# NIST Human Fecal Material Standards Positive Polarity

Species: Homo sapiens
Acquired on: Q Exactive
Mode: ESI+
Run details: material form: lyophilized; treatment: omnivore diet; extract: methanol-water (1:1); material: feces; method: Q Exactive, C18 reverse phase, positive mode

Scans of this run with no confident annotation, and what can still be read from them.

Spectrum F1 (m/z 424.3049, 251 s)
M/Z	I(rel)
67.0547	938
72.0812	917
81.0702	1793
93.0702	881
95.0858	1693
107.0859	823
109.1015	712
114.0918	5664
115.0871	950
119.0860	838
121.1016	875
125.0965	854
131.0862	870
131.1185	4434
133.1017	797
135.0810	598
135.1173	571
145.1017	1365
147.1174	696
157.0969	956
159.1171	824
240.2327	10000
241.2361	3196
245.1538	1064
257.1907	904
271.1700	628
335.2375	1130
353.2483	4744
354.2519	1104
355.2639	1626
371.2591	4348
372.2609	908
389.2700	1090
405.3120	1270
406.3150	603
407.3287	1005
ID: Small ions: 159.1171 C12H15+, 147.1174 C11H15+, 145.1017 C11H13+, 135.1173 C10H15+, 135.0810 C9H11O+, 133.1017 C10H13+, 131.1185 C6H15N2O+, 131.0862 C10H11+, 125.0965 C8H13O+, 121.1016 C9H13+, 119.0860 C9H11+, 115.0871 C5H11N2O+, 114.0918 C6H12NO+, 109.1015 C8H13+, 107.0859 C8H11+, 95.0858 C7H11+, 93.0702 C7H9+, 81.0702 C6H9+, 72.0812 C4H10N+, 67.0547 C5H7+. Formula: undetermined. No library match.

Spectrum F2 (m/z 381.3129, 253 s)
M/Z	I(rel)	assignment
67.0547	1166	C5H7+
69.0704	2242	C5H9+
72.0812	5156	C4H10N+
81.0702	2678	C6H9+
91.0544	979	C7H7+
93.0701	2125	C7H9+
95.0858	2253	C7H11+
107.0859	1427	C8H11+
109.1016	1824	C8H13+
119.0858	1501	C9H11+
121.1018	786	C9H13+
131.0861	1165	C10H11+
132.0117	2288
133.1017	1899	C10H13+
135.0810	811	C9H11O+
145.1017	1188	C11H13+
147.1172	1069	C11H15+
149.0967	1134	C10H13O+
151.0759	1195	C9H11O2+
155.0708	1316	C8H11O3+
159.1172	1886	C12H15+
163.0757	1984	C10H11O2+
165.0914	1418	C10H13O2+
187.1488	880	C14H19+
189.1279	851	C13H17O+
257.1904	865
275.2014	1404
292.2270	2510	C18H30NO2+
301.2155	2063
308.1680	1046
336.2003	1179
346.2751	4919	C22H36NO2+
347.2782	840
363.3016	10000	C22H39N2O2+
364.3047	2688
381.3132	3799	C22H41N2O3+ (precursor)
ID: Likely formula C22H40N2O3 ([M+H]+, ion C22H41N2O3+). (p = 0.82).
Possible structures for C22H40N2O3 [M+H]+ (probability): 0.10 CCCCCC(O)C=CC1CCC(=O)C1CCCCC(=O)NCCCCN (in silico); 0.90 none of these

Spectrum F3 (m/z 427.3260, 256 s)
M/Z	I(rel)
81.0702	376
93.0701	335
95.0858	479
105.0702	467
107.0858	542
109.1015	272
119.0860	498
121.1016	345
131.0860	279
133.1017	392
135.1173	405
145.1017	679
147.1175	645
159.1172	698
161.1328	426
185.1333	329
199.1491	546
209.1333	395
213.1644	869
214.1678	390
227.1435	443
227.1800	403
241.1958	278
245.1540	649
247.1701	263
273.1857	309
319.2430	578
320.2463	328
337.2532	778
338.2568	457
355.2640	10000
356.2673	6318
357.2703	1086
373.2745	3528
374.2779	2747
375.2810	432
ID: Likely formula C24H40O5 ([M+NH4]+, ion C24H44NO5+). The selected precursor is its M+1 isotope peak. (p = 0.78)

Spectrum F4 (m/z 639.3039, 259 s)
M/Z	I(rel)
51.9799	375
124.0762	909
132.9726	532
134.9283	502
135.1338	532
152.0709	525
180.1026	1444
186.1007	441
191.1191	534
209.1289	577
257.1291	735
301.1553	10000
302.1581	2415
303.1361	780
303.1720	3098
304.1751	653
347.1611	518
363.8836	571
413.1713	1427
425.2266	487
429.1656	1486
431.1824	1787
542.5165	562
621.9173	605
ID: Small ions: 152.0709 C8H10NO2+, 124.0762 C7H10NO+. Formula: undetermined. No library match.

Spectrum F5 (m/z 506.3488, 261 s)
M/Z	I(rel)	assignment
67.0547	559	C5H7+
69.0703	375
79.0545	279
81.0702	1233	C6H9+
83.0858	316
84.0446	2747	C4H6NO+
84.0810	2073	C5H10N+
91.0544	288
93.0700	513	C7H9+
95.0859	921	C7H11+
102.0552	2566	C4H8NO2+
105.0703	409	C8H9+
107.0858	526	C8H11+
109.1015	812	C8H13+
119.0859	421	C9H11+
121.1016	837	C9H13+
123.1173	352
130.0504	4326	C5H8NO3+
130.0865	457	C6H12NO2+
131.0860	338
133.1016	310
135.1175	685	C10H15+
140.0687	596
145.1019	410	C11H13+
147.1176	475	C11H15+
148.0609	10000	C5H10NO4+
149.0645	383
149.0961	408	C10H13O+
149.1327	593	C11H17+
157.1010	298
161.1330	312
165.0915	463	C10H13O2+
167.1070	323
175.1487	406	C13H19+
189.1643	286
205.1226	283
ID: [M+H]+ of C29H47NO6; a weak lead is glutamylolithocholic acid, CC(CCC(=O)NC(CCC(=O)O)C(=O)O)C1CCC2C3CCC4CC(O)CCC4(C)C3CCC12C or something close to it. (p = 0.50).
Possible structures for C29H47NO6 [M+H]+ (probability): 0.32 glutamylolithocholic acid, CC(CCC(=O)NC(CCC(=O)O)C(=O)O)C1CCC2C3CCC4CC(O)CCC4(C)C3CCC12C; 0.68 none of these

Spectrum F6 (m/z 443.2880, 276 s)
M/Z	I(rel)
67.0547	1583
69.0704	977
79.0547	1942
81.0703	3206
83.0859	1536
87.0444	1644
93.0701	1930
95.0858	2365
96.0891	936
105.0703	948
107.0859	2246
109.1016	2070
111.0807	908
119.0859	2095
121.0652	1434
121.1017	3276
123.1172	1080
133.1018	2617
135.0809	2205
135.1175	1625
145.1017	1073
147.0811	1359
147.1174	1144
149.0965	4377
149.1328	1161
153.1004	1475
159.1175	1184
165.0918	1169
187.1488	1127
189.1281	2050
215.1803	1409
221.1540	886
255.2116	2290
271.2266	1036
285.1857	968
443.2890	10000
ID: Small ions: 165.0918 C10H13O2+, 159.1175 C12H15+, 149.1328 C11H17+, 149.0965 C10H13O+, 147.1174 C11H15+, 145.1017 C11H13+, 135.1175 C10H15+, 135.0809 C9H11O+, 133.1018 C10H13+, 123.1172 C9H15+, 121.1017 C9H13+, 121.0652 C8H9O+, 119.0859 C9H11+, 111.0807 C7H11O+, 109.1016 C8H13+, 107.0859 C8H11+, 105.0703 C8H9+, 95.0858 C7H11+, 93.0701 C7H9+, 87.0444 C4H7O2+, 83.0859 C6H11+, 81.0703 C6H9+, 79.0547 C6H7+, 69.0704 C5H9+, 67.0547 C5H7+. Candidate ion formulas, none certain: C21H39N4O6+ (96% of fragment height). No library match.

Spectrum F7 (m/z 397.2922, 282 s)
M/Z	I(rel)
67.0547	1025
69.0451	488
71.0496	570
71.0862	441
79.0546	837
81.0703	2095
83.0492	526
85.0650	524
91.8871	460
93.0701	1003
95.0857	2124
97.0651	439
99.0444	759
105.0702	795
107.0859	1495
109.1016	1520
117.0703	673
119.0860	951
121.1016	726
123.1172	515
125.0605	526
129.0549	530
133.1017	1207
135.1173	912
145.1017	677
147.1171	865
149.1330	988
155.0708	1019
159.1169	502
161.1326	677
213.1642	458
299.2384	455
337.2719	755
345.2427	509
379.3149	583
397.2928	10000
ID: Mass differences fit C2H4O2 to 337.2719. Small ions: 161.1326 C12H17+, 159.1169 C12H15+, 155.0708 C8H11O3+, 149.1330 C11H17+, 147.1171 C11H15+, 145.1017 C11H13+, 135.1173 C10H15+, 133.1017 C10H13+, 129.0549 C6H9O3+, 125.0605 C7H9O2+, 123.1172 C9H15+, 121.1016 C9H13+, 119.0860 C9H11+, 117.0703 C9H9+, 109.1016 C8H13+, 107.0859 C8H11+, 105.0702 C8H9+, 99.0444 C5H7O2+, 97.0651 C6H9O+, 95.0857 C7H11+, 93.0701 C7H9+, 85.0650 C5H9O+, 83.0492 C5H7O+, 81.0703 C6H9+, 79.0546 C6H7+, 71.0862 C5H11+, 71.0496 C4H7O+, 69.0451 C3H5N2+, 67.0547 C5H7+. Formula: undetermined. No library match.

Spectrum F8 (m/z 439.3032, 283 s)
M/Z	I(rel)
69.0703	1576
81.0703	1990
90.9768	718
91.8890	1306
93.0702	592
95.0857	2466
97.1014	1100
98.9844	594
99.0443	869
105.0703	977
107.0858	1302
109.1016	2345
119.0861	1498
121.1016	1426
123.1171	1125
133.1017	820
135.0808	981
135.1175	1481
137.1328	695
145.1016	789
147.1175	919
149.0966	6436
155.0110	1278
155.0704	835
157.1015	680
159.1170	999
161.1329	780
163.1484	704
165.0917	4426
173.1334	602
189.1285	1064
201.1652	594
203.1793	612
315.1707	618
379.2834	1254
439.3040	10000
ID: Mass differences fit C2H4O2 to 379.2834. Small ions: 173.1334 C13H17+, 165.0917 C10H13O2+, 163.1484 C12H19+, 161.1329 C12H17+, 159.1170 C12H15+, 157.1015 C12H13+, 155.0704 C8H11O3+, 149.0966 C10H13O+, 147.1175 C11H15+, 145.1016 C11H13+, 137.1328 C10H17+, 135.1175 C10H15+, 135.0808 C9H11O+, 133.1017 C10H13+, 123.1171 C9H15+, 121.1016 C9H13+, 119.0861 C9H11+, 109.1016 C8H13+, 107.0858 C8H11+, 105.0703 C8H9+, 99.0443 C5H7O2+, 97.1014 C7H13+, 95.0857 C7H11+, 93.0702 C7H9+, 81.0703 C6H9+, 69.0703 C5H9+. Formula: undetermined. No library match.
